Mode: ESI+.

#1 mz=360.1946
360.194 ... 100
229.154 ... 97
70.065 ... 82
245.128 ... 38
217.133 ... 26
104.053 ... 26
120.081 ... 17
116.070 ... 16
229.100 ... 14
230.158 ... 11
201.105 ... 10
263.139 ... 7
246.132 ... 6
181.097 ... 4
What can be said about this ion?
Ion C16H30N3O4S+, likely [M+H]+ of C16H29N3O4S; structure open. (p = 0.78). It comes off at 2.8 min.
Structure candidates for C16H29N3O4S [M+H]+, most likely first: Met-Pro-Ile, CCC(C)C(NC(=O)C1CCCN1C(=O)C(N)CCSC)C(=O)O, p=19% | Met-Pro-Leu, CSCCC(N)C(=O)N1CCCC1C(=O)NC(CC(C)C)C(=O)O, p=8% | Met-Ile-Pro, CCC(C)C(NC(=O)C(N)CCSC)C(=O)N1CCCC1C(=O)O, p=7% | Met-Leu-Pro, CSCCC(N)C(=O)NC(CC(C)C)C(=O)N1CCCC1C(=O)O, p=3% | other, p=63%

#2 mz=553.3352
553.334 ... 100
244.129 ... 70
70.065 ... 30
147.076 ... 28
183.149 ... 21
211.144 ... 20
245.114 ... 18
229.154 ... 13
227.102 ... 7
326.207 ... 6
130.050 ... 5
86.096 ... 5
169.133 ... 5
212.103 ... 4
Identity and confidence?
[M+H]+ of C26H44N6O7; a weak lead is CC(C)CC(N)C(=O)N1CCCC1C(=O)NC(C(=O)N1CCCC1C(=O)NC(CCC(N)=O)C(=O)O)C(C)C or something close to it. (p = 0.52). It comes off at 2.9 min.
Structure candidates for C26H44N6O7 [M+H]+, most likely first: CC(C)CC(N)C(=O)N1CCCC1C(=O)NC(C(=O)N1CCCC1C(=O)NC(CCC(N)=O)C(=O)O)C(C)C, p=52% | other, p=48%

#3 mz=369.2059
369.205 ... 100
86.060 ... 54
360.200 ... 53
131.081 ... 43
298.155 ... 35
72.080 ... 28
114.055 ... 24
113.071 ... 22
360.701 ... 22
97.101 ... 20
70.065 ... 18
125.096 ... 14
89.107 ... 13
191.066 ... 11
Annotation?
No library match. No formula scored well. Small ions: 131.081 C5H11N2O2+, 114.055 C5H8NO2+, 113.071 C5H9N2O+, 86.060 C4H8NO+, 72.080 C4H10N+. It comes off at 2.9 min.

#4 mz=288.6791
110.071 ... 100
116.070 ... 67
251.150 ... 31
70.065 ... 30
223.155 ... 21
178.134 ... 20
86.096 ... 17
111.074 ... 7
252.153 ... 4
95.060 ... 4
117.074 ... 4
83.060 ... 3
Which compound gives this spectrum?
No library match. No formula scored well. Small ions: 86.096 C5H12N+, 70.065 C4H8N+. It comes off at 2.9 min.

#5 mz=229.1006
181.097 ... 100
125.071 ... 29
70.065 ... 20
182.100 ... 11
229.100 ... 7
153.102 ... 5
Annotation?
[M+H]+ of C10H16N2O2S; a weak lead is cyclo(methionylpropyl), CSCCC1NC(=O)C2CCCN2C1=O or something close to it. (p = 0.60). It comes off at 2.9 min.
Structure candidates for C10H16N2O2S [M+H]+, most likely first: cyclo(methionylpropyl), CSCCC1NC(=O)C2CCCN2C1=O, p=60% | other, p=40%

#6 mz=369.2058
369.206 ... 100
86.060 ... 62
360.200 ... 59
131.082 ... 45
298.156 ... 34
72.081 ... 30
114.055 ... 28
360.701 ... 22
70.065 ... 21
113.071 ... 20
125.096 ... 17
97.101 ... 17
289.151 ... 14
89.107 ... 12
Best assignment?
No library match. No formula scored well. Small ions: 131.082 C5H11N2O2+, 114.055 C5H8NO2+, 86.060 C4H8NO+, 72.081 C4H10N+, 70.065 C4H8N+. It comes off at 2.9 min.

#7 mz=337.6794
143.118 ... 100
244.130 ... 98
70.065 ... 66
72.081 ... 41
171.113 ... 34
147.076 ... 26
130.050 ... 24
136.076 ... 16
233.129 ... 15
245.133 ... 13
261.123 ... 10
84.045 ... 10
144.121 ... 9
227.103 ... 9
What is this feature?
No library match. No formula scored well. Small ions: 136.076 C8H10NO+, 130.050 C5H8NO3+, 84.045 C4H6NO+, 72.081 C4H10N+, 70.065 C4H8N+. It comes off at 2.9 min.

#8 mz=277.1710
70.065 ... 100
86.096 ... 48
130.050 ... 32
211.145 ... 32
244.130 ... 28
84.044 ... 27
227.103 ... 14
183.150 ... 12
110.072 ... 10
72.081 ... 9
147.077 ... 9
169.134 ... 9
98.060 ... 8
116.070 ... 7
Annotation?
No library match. No formula scored well. Small ions: 169.134 C9H17N2O+, 86.096 C5H12N+, 84.044 C4H6NO+, 72.081 C4H10N+, 70.065 C4H8N+. It comes off at 2.9 min.

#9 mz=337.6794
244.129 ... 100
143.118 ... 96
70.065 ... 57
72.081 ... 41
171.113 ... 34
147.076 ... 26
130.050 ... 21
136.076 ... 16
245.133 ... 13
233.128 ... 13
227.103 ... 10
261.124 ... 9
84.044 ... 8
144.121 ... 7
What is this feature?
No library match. No formula scored well. Small ions: 136.076 C8H10NO+, 130.050 C5H8NO3+, 84.044 C4H6NO+, 72.081 C4H10N+, 70.065 C4H8N+. It comes off at 2.9 min.

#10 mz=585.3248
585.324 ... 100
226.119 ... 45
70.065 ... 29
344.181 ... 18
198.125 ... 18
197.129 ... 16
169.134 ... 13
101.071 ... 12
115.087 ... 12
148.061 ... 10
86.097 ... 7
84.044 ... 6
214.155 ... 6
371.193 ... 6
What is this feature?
[M+H]+ of C26H44N6O9; a weak lead is CC(C)CC(NC(=O)C(CCC(N)=O)NC(=O)C1CCCN1C(=O)C(N)C(C)C)C(=O)NC(CCC(=O)O)C(=O)O or something close to it. Likely class: Polypeptides. (p = 0.52). It comes off at 2.9 min.

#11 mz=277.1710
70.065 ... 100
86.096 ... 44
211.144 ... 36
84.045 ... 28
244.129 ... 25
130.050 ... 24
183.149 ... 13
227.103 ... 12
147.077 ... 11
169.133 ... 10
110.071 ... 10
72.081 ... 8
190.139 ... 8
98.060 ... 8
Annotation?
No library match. No formula scored well. Small ions: 98.060 C5H8NO+, 86.096 C5H12N+, 84.045 C4H6NO+, 72.081 C4H10N+, 70.065 C4H8N+. It comes off at 2.9 min.

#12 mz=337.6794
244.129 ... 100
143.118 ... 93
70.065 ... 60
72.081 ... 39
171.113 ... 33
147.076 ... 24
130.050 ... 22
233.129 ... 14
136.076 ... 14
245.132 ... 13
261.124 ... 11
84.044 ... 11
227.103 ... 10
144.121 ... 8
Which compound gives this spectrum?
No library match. No formula scored well. Small ions: 136.076 C8H10NO+, 130.050 C5H8NO3+, 84.044 C4H6NO+, 72.081 C4H10N+, 70.065 C4H8N+. It comes off at 2.9 min.

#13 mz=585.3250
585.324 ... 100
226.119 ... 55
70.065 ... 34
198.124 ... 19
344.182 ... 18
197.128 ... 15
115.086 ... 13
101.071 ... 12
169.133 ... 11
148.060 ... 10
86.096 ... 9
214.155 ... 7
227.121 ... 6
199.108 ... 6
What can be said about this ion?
[M+H]+ of C26H44N6O9; a weak lead is CC(C)CC(NC(=O)C(CCC(N)=O)NC(=O)C1CCCN1C(=O)C(N)C(C)C)C(=O)NC(CCC(=O)O)C(=O)O or something close to it. Likely class: Polypeptides. (p = 0.52). It comes off at 2.9 min.

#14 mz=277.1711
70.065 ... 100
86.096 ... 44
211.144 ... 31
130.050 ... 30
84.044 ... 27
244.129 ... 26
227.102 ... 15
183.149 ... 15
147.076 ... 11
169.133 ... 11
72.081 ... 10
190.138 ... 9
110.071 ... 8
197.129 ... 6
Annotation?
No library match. No formula scored well. Small ions: 169.133 C9H17N2O+, 86.096 C5H12N+, 84.044 C4H6NO+, 72.081 C4H10N+, 70.065 C4H8N+. It comes off at 2.9 min.

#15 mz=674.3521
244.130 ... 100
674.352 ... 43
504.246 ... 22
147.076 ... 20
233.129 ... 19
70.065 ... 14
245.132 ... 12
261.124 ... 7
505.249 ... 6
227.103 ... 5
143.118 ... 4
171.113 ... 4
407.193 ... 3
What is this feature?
[M+H]+ of C32H47N7O9; a weak lead is CC(N)C(=O)NC(C(=O)N1CCCC1C(=O)NC(Cc1ccc(O)cc1)C(=O)N1CCCC1C(=O)NC(CCC(N)=O)C(=O)O)C(C)C or something close to it. (p = 0.51). It comes off at 3.0 min.
Structure candidates for C32H47N7O9 [M+H]+, most likely first: CC(N)C(=O)NC(C(=O)N1CCCC1C(=O)NC(Cc1ccc(O)cc1)C(=O)N1CCCC1C(=O)NC(CCC(N)=O)C(=O)O)C(C)C, p=51% | other, p=49%

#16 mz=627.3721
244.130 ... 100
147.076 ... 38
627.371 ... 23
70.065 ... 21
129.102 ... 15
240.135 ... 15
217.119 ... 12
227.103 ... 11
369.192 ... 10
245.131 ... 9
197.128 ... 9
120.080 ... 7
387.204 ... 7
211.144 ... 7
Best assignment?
[M+H]+ of C29H50N6O9; a weak lead is CCC(C)C(NC(=O)C1CCCN1C(=O)C(N)C(C)C)C(=O)NC(C(=O)N1CCCC1C(=O)NC(C(=O)O)C(C)O)C(C)O or something close to it. (p = 0.51). It comes off at 3.0 min.
Structure candidates for C29H50N6O9 [M+H]+, most likely first: CCC(C)C(NC(=O)C1CCCN1C(=O)C(N)C(C)C)C(=O)NC(C(=O)N1CCCC1C(=O)NC(C(=O)O)C(C)O)C(C)O, p=10% | other, p=90%

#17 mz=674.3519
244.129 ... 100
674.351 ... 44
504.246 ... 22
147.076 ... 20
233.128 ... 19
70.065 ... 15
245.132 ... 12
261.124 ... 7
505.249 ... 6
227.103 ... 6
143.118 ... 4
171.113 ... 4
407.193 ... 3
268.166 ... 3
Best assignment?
[M+H]+ of C32H47N7O9; a weak lead is CC(N)C(=O)NC(C(=O)N1CCCC1C(=O)NC(Cc1ccc(O)cc1)C(=O)N1CCCC1C(=O)NC(CCC(N)=O)C(=O)O)C(C)C or something close to it. (p = 0.51). It comes off at 3.0 min.
Structure candidates for C32H47N7O9 [M+H]+, most likely first: CC(N)C(=O)NC(C(=O)N1CCCC1C(=O)NC(Cc1ccc(O)cc1)C(=O)N1CCCC1C(=O)NC(CCC(N)=O)C(=O)O)C(C)C, p=51% | other, p=49%

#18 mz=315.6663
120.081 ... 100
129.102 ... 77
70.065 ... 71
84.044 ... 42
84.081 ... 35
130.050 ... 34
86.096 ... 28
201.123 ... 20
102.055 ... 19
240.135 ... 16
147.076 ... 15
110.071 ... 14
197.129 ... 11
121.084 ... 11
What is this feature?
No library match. No formula scored well. Small ions: 102.055 C4H8NO2+, 86.096 C5H12N+, 84.081 C5H10N+, 84.044 C4H6NO+, 70.065 C4H8N+. It comes off at 3.0 min.

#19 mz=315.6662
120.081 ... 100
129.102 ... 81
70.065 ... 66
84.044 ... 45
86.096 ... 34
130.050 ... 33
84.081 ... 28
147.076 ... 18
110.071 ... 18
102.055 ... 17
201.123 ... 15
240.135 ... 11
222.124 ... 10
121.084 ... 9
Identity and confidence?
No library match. No formula scored well. Small ions: 110.071 C5H8N3+, 86.096 C5H12N+, 84.081 C5H10N+, 84.044 C4H6NO+, 70.065 C4H8N+. It comes off at 3.0 min.

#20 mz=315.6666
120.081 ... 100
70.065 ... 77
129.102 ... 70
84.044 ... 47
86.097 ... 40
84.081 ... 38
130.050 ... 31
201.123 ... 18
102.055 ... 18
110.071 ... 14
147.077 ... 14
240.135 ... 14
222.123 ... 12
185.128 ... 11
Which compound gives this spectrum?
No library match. No formula scored well. Small ions: 102.055 C4H8NO2+, 86.097 C5H12N+, 84.081 C5H10N+, 84.044 C4H6NO+, 70.065 C4H8N+. It comes off at 3.0 min.

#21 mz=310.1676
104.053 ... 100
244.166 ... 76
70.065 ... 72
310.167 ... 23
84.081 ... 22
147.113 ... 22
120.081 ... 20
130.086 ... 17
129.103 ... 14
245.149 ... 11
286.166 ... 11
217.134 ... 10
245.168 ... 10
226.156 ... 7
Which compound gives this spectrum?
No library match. No formula scored well. Small ions: 130.086 C6H12NO2+, 129.103 C6H13N2O+, 120.081 C8H10N+, 84.081 C5H10N+, 70.065 C4H8N+. It comes off at 3.1 min.

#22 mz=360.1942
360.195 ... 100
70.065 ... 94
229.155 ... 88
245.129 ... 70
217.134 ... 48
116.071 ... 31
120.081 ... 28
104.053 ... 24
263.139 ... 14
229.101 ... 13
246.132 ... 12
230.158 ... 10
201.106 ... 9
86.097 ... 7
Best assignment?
Ion C16H30N3O4S+, likely [M+H]+ of C16H29N3O4S; structure open. (p = 0.78). It comes off at 3.1 min.
Structure candidates for C16H29N3O4S [M+H]+, most likely first: Met-Pro-Ile, CCC(C)C(NC(=O)C1CCCN1C(=O)C(N)CCSC)C(=O)O, p=19% | Met-Pro-Leu, CSCCC(N)C(=O)N1CCCC1C(=O)NC(CC(C)C)C(=O)O, p=8% | Met-Ile-Pro, CCC(C)C(NC(=O)C(N)CCSC)C(=O)N1CCCC1C(=O)O, p=7% | Met-Leu-Pro, CSCCC(N)C(=O)NC(CC(C)C)C(=O)N1CCCC1C(=O)O, p=3% | other, p=63%

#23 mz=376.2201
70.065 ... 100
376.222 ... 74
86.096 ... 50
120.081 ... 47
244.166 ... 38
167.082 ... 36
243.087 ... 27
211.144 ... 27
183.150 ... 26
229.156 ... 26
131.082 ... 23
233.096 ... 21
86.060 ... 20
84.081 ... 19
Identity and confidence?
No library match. No formula scored well. Small ions: 167.082 C8H11N2O2+, 131.082 C5H11N2O2+, 120.081 C8H10N+, 86.096 C5H12N+, 70.065 C4H8N+. It comes off at 3.1 min.

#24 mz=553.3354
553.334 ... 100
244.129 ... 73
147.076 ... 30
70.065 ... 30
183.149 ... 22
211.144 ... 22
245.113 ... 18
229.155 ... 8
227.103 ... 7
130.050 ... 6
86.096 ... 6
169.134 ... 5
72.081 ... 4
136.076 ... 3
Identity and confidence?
[M+H]+ of C26H44N6O7; a weak lead is CC(C)CC(N)C(=O)N1CCCC1C(=O)NC(C(=O)N1CCCC1C(=O)NC(CCC(N)=O)C(=O)O)C(C)C or something close to it. (p = 0.53). It comes off at 3.1 min.
Structure candidates for C26H44N6O7 [M+H]+, most likely first: CC(C)CC(N)C(=O)N1CCCC1C(=O)NC(C(=O)N1CCCC1C(=O)NC(CCC(N)=O)C(=O)O)C(C)C, p=53% | other, p=47%

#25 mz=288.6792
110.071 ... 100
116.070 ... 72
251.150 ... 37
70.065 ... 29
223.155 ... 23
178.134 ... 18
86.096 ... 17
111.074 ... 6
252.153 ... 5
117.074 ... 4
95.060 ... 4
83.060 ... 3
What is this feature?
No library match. No formula scored well. Small ions: 86.096 C5H12N+, 70.065 C4H8N+. It comes off at 3.1 min.

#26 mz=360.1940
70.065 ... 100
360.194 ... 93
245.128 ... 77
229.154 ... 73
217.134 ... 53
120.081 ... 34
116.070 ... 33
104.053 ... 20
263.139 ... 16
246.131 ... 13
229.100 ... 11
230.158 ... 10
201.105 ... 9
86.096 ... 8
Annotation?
Ion C16H30N3O4S+, likely [M+H]+ of C16H29N3O4S; structure open. (p = 0.77). It comes off at 3.1 min.
Structure candidates for C16H29N3O4S [M+H]+, most likely first: Met-Pro-Ile, CCC(C)C(NC(=O)C1CCCN1C(=O)C(N)CCSC)C(=O)O, p=19% | Met-Pro-Leu, CSCCC(N)C(=O)N1CCCC1C(=O)NC(CC(C)C)C(=O)O, p=8% | Met-Ile-Pro, CCC(C)C(NC(=O)C(N)CCSC)C(=O)N1CCCC1C(=O)O, p=7% | Met-Leu-Pro, CSCCC(N)C(=O)NC(CC(C)C)C(=O)N1CCCC1C(=O)O, p=3% | other, p=63%

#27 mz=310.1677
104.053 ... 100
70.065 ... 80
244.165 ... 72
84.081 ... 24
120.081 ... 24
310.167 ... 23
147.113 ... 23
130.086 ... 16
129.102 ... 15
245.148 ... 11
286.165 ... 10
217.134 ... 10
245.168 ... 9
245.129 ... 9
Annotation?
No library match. No formula scored well. Small ions: 130.086 C6H12NO2+, 129.102 C6H13N2O+, 120.081 C8H10N+, 84.081 C5H10N+, 70.065 C4H8N+. It comes off at 3.1 min.

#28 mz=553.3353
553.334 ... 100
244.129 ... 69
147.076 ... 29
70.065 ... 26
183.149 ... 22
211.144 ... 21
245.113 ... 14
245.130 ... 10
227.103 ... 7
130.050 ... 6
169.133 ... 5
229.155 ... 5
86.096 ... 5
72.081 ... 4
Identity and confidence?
[M+H]+ of C26H44N6O7; a weak lead is CC(C)CC(N)C(=O)N1CCCC1C(=O)NC(C(=O)N1CCCC1C(=O)NC(CCC(N)=O)C(=O)O)C(C)C or something close to it. (p = 0.53). It comes off at 3.1 min.
Structure candidates for C26H44N6O7 [M+H]+, most likely first: CC(C)CC(N)C(=O)N1CCCC1C(=O)NC(C(=O)N1CCCC1C(=O)NC(CCC(N)=O)C(=O)O)C(C)C, p=53% | other, p=47%

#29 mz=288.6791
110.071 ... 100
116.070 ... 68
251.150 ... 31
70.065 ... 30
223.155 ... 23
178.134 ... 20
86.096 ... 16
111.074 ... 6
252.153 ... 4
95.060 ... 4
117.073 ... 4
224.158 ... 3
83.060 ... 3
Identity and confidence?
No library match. No formula scored well. Small ions: 86.096 C5H12N+, 70.065 C4H8N+. It comes off at 3.1 min.

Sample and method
Source: Burkholderia
MS platform: impact
Genotype: hmgA variant
Strain: Burkholderia cenocepacia K56-2
Extract: solid-phase extraction
Medium: LB
Study: Burkholderia trimethoprim LB
Keywords: Burkholderia, Trimethoprim
MassIVE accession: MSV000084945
